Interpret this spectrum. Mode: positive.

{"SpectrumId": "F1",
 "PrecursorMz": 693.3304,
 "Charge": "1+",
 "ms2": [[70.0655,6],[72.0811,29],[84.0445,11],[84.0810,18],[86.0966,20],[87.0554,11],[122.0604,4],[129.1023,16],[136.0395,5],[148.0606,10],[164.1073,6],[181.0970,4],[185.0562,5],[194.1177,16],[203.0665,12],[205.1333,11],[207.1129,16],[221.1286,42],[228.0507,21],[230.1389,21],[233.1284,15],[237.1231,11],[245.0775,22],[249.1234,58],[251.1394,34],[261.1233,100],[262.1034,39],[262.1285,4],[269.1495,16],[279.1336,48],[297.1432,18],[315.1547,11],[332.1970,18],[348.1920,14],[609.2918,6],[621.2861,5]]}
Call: Ranked ion formulas (unconfirmed): C28H49N6O14+, score 0.18. Small ions: 164.1073 C10H14NO+, 148.0606 C5H10NO4+, 129.1023 C6H13N2O+, 87.0554 C3H7N2O+, 86.0966 C5H12N+, 84.0810 C5H10N+, 84.0445 C4H6NO+, 72.0811 C4H10N+, 70.0655 C4H8N+. Possible markers: 86.0966 (leucine or isoleucine immonium), 84.0810 (lysine or pipecolate immonium). RT = 3.2 min

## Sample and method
Organism or sample type: Escherichia coli
Acquired on: Q Exactive
Preparation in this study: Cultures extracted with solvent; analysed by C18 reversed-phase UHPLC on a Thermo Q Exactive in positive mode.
Method: C18 RP-UHPLC positive, Q Exactive
Project: cheese cultures - Jan 2018
Keywords: cheese, bacteria, fungi, untargeted
MassIVE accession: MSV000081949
